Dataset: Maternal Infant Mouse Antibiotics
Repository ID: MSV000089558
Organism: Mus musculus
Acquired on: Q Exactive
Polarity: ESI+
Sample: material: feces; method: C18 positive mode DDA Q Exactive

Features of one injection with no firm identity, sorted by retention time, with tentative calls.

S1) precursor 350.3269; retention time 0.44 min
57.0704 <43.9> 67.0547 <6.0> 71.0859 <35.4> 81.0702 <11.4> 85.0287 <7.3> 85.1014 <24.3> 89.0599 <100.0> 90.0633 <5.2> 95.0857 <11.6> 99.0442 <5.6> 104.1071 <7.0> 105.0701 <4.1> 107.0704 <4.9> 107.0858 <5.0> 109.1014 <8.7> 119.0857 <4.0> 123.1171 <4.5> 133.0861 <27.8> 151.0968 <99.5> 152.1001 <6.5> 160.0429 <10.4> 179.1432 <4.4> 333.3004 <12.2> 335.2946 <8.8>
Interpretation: [M+NH4]+ of C19H40O4; a weak lead is 2-[2-(2-tridecoxyethoxy)ethoxy]ethanol, CCCCCCCCCCCCCOCCOCCOCCO or something close to it. Confidence 0.56.
Candidates for C19H40O4 [M+NH4]+, with the chance of each: 2-[2-(2-tridecoxyethoxy)ethoxy]ethanol, CCCCCCCCCCCCCOCCOCCOCCO, p=56%; 2-[2-[2-(11-methyldodecoxy)ethoxy]ethoxy]ethanol, CC(C)CCCCCCCCCCOCCOCCOCCO, p=7%; none of these, p=37%
Assigned peaks: 57.0704 C4H9+; 67.0547 C5H7+; 71.0859 C5H11+; 81.0702 C6H9+; 85.0287 C4H5O2+; 85.1014 C6H13+; 95.0857 C7H11+; 99.0442 C5H7O2+; 105.0701 C8H9+; 107.0704 C4H11O3+; 107.0858 C8H11+; 109.1014 C8H13+; 119.0857 C9H11+; 123.1171 C9H15+; 151.0968 C6H15O4+; 179.1432 C12H19O+; 333.3004 C19H41O4+ loss of NH3

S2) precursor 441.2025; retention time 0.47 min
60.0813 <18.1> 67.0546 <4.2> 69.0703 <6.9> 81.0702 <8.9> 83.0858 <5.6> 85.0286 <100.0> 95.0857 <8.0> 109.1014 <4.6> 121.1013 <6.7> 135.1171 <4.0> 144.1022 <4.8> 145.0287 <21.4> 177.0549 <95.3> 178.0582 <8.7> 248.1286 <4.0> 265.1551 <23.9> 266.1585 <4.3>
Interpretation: Likely Diferuloyl putrescine, COc1cc(C=CC(=O)NCCCCNC(=O)C=Cc2ccc(O)c(OC)c2)ccc1O or a close isomer (C24H28N2O6, [M+H]+). Confidence 0.88.
Candidates for C24H28N2O6 [M+H]+, with the chance of each: Diferuloyl putrescine, COc1cc(C=CC(=O)NCCCCNC(=O)C=Cc2ccc(O)c(OC)c2)ccc1O, p=46%; none of these, p=54%
Assigned peaks: 60.0813 C3H10N+; 67.0546 C5H7+; 69.0703 C5H9+; 81.0702 C6H9+; 83.0858 C6H11+; 85.0286 C4H5O2+; 95.0857 C7H11+; 109.1014 C8H13+; 121.1013 C9H13+; 135.1171 C10H15+; 144.1022 C7H14NO2+; 145.0287 C9H5O2+; 177.0549 C10H9O3+; 248.1286 C14H18NO3+; 265.1551 C14H21N2O3+

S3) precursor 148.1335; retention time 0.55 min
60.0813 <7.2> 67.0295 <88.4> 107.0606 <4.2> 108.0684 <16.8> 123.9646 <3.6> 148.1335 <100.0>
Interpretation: Fragments with one fitting formula: 60.0813 C3H10N+. No formula scored well. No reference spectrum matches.

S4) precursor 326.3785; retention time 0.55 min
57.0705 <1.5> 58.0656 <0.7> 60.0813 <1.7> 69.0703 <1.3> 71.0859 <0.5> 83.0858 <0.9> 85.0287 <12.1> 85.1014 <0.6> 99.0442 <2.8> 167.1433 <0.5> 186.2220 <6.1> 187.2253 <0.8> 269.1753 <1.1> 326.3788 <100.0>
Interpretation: Best ion formula, uncertain: C22H48N+.

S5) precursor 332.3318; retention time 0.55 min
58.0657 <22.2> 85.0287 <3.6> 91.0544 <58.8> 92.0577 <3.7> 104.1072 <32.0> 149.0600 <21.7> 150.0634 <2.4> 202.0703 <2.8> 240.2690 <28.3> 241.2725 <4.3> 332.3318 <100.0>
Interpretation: [M]+ of C23H42N; a weak lead is Benzyl-dimethyl-tetradecylammonium, CCCCCCCCCCCCCC[N+](C)(C)Cc1ccccc1 or something close to it. This spectrum alone may not be enough to confirm it. Confidence 0.56.
Candidates for C23H42N [M]+, with the chance of each: Benzyl-dimethyl-tetradecylammonium, CCCCCCCCCCCCCC[N+](C)(C)Cc1ccccc1, p=56%; none of these, p=44%
Assigned peaks: 58.0657 C3H8N+; 91.0544 C7H7+; 240.2690 C16H34N+ loss of C7H8; 332.3318 C23H42N+ precursor

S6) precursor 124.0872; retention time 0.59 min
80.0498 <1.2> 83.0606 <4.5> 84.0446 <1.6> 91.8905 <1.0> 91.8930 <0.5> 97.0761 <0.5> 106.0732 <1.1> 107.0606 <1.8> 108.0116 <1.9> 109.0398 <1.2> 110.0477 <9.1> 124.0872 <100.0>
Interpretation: Best ion formula, uncertain: C6H10N3+.

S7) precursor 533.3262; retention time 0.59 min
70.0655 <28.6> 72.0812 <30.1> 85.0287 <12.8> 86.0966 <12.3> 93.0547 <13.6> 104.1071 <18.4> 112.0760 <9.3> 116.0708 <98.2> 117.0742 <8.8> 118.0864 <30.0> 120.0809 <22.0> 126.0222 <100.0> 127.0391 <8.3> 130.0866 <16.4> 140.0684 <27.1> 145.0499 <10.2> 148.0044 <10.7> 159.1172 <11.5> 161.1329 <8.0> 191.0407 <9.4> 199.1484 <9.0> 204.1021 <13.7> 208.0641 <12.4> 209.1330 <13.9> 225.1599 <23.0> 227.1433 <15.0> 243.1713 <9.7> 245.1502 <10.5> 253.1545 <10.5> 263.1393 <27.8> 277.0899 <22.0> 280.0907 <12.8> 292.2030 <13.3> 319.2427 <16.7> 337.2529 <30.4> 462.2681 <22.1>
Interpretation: Likely Taurocholic acid, CC(CCC(=O)NCCS(=O)(=O)O)C1CCC2C3C(O)CC4CC(O)CCC4(C)C3CC(O)C12C or a close isomer (C26H45NO7S, [M+NH4]+). Class: Steroids and steroid derivatives. Confidence 0.77.
Candidates for C26H45NO7S [M+NH4]+, with the chance of each: CC(CCC(=O)NCCS(=O)(=O)O)C1CCC2C3(O)CCC4CC(O)CCC4(C)C3CC(O)C12C, p=18%; taurohyocholic acid, CC(CCC(=O)NCCS(=O)(=O)O)C1CCC2C3C(O)C(O)C4CC(O)CCC4(C)C3CCC12C, p=9%; Taurocholic acid, CC(CCC(=O)NCCS(=O)(=O)O)C1CCC2C3C(O)CC4CC(O)CCC4(C)C3CC(O)C12C, p=8%; CC(CCC(=O)NCCS(=O)(=O)O)C1CCC2C3CC(O)C4CC(O)CCC4(C)C3CC(O)C12C, p=5%; CC(CCC(=O)NCCS(=O)(=O)O)C1CCC2(O)C3C(O)CC4CC(O)CCC4(C)C3CCC12C, p=4%; none of these, p=56%
Assigned peaks: 70.0655 C4H8N+; 72.0812 C4H10N+; 85.0287 C4H5O2+; 86.0966 C5H12N+; 93.0547 C3H9O3+; 104.1071 C5H14NO+; 112.0760 C6H10NO+; 116.0708 C5H10NO2+; 118.0864 C5H12NO2+; 120.0809 C8H10N+; 126.0222 C2H8NO3S+; 127.0391 C6H7O3+; 130.0866 C6H12NO2+; 145.0499 C6H9O4+; 159.1172 C12H15+; 161.1329 C12H17+; 199.1484 C15H19+; 204.1021 C12H14NO2+; 208.0641 C7H14NO4S+; 225.1599 C12H21N2O2+; 227.1433 C16H19O+; 243.1713 C12H23N2O3+; 245.1502 C11H21N2O4+; 253.1545 C13H21N2O3+; 263.1393 C14H19N2O3+; 277.0899 C15H17O3S+; 292.2030 C18H28O3+•; 462.2681 C26H40NO4S+ loss of H9NO3

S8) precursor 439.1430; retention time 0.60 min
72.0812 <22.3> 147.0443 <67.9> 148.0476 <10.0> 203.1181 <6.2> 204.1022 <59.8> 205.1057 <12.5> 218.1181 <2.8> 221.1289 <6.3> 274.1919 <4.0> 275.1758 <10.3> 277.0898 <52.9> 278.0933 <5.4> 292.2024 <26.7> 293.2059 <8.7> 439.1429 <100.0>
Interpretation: Best ion formula, uncertain: C15H28NaO13+. This spectrum alone may not be enough to confirm it.

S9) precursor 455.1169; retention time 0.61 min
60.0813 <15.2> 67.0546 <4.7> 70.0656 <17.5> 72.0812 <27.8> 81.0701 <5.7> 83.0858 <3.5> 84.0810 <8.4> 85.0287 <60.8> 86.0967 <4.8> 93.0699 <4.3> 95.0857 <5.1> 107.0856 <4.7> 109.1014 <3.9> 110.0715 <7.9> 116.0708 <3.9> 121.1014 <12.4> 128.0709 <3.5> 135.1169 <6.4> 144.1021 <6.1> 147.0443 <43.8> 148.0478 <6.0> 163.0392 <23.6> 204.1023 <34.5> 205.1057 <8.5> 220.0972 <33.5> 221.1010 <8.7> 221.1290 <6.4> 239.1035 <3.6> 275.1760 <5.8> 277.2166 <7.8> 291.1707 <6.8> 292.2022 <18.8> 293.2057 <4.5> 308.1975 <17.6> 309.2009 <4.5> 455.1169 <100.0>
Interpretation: Fragments with one fitting formula: 144.1021 C7H14NO2+, 135.1169 C10H15+, 128.0709 C6H10NO2+, 121.1014 C9H13+, 116.0708 C5H10NO2+, 110.0715 C5H8N3+, 109.1014 C8H13+, 107.0856 C8H11+, 95.0857 C7H11+, 93.0699 C7H9+, 86.0967 C5H12N+, 85.0287 C4H5O2+, 84.0810 C5H10N+, 83.0858 C6H11+, 81.0701 C6H9+, 72.0812 C4H10N+, 70.0656 C4H8N+, 67.0546 C5H7+, 60.0813 C3H10N+. No formula scored well. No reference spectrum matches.

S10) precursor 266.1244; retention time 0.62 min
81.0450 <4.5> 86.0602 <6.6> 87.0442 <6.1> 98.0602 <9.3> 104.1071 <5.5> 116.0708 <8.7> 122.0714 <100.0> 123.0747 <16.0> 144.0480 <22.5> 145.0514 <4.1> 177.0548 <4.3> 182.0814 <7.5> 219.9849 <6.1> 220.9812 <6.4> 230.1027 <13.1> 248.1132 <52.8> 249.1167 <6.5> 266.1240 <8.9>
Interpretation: Composition C10H20NO7+; not identified further.

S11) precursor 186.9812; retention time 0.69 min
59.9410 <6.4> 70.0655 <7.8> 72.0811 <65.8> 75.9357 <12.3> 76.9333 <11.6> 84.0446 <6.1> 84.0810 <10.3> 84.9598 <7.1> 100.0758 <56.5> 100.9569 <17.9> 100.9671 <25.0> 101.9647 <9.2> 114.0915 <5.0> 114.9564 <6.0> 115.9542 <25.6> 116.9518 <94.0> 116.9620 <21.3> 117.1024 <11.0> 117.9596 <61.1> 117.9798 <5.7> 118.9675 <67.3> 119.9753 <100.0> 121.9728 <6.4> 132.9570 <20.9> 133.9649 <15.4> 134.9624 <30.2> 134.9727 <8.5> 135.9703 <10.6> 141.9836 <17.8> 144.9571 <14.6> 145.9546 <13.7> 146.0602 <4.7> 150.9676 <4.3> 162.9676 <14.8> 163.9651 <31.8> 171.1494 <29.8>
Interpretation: Likely inorganic or metal-containing ion. Confidence 0.80.

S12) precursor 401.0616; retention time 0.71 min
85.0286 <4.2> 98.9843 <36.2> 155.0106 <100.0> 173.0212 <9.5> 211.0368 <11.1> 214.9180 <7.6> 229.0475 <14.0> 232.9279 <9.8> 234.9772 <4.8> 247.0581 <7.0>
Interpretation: Tentatively bis(glycerophospho)glycerol, O=P(O)(OCC(O)CO)OCC(O)COP(=O)(O)OCC(O)CO (C9H22O13P2, [M+H]+). Class: Organic phosphoric acids and derivatives. Confidence 0.60.
Candidates for C9H22O13P2 [M+H]+, with the chance of each: bis(glycerophospho)glycerol, O=P(O)(OCC(O)CO)OCC(O)COP(=O)(O)OCC(O)CO, p=60%; O=P(O)(OCC(O)CO)OP(=O)(OCC(O)CO)OCC(O)CO, p=8%; none of these, p=32%
Assigned peaks: 85.0286 C4H5O2+; 98.9843 H4O4P+; 155.0106 C3H8O5P+; 173.0212 C3H10O6P+; 211.0368 C6H12O6P+; 229.0475 C6H14O7P+; 234.9772 C3H9O8P2+; 247.0581 C6H16O8P+

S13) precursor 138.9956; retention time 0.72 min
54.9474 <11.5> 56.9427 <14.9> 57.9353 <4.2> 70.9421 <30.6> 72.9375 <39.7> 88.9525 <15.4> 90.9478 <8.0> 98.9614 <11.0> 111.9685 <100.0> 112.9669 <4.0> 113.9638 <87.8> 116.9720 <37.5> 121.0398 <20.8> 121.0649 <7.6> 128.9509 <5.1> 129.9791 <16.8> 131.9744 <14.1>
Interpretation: Likely inorganic or metal-containing ion. Confidence 0.80.

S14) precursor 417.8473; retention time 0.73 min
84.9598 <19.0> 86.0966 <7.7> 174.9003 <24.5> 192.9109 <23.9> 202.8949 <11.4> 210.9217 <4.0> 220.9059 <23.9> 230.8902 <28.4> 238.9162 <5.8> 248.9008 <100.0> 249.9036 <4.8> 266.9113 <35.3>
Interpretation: Likely inorganic or metal-containing ion. Confidence 0.80.

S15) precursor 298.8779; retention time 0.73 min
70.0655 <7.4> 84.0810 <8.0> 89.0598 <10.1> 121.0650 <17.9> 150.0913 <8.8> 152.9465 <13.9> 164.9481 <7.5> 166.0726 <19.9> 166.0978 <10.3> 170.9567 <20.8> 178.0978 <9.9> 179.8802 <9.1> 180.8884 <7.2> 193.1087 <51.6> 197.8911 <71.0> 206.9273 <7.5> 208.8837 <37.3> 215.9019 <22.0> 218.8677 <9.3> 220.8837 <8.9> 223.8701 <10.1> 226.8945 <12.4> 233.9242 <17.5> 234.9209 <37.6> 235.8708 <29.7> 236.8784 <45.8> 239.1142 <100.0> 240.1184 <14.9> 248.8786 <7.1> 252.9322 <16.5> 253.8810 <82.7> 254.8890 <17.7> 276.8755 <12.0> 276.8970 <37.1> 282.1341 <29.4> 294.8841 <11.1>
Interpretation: Likely inorganic or metal-containing ion. Confidence 0.65.

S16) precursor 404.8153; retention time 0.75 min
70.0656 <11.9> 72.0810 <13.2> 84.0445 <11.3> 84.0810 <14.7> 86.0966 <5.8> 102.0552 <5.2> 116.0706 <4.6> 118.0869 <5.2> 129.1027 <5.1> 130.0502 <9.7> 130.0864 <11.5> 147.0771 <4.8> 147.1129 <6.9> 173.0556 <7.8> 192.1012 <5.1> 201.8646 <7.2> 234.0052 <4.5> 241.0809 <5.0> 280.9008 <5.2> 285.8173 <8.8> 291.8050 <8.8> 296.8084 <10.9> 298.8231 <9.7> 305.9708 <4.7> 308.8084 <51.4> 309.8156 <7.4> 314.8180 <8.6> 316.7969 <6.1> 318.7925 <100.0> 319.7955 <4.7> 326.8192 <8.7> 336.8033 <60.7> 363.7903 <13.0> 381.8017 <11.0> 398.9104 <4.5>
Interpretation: Likely inorganic or metal-containing ion. Confidence 0.80.
